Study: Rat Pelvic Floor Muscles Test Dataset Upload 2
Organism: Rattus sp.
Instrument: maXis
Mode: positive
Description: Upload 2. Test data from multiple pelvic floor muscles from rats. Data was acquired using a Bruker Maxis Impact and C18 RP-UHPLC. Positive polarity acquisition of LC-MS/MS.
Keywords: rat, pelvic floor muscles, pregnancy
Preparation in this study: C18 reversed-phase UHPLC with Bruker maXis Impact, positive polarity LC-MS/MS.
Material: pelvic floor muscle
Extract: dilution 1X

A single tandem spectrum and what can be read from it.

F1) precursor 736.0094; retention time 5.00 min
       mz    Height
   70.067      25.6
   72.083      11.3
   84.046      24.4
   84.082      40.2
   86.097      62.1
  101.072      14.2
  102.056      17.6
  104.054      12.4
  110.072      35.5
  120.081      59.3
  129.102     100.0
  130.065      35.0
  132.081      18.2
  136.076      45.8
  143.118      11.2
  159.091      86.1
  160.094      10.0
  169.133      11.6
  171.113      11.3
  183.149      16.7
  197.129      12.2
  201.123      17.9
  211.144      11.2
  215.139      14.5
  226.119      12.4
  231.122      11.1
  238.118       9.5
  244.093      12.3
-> By mass alone: 171.113 C8H15N2O2+, 143.118 C7H15N2O+, 136.076 C8H10NO+, 132.081 C9H10N+, 130.065 C9H8N+, 129.102 C6H13N2O+, 120.081 C8H10N+, 110.072 C5H8N3+, 102.056 C4H8NO2+, 101.072 C4H9N2O+.
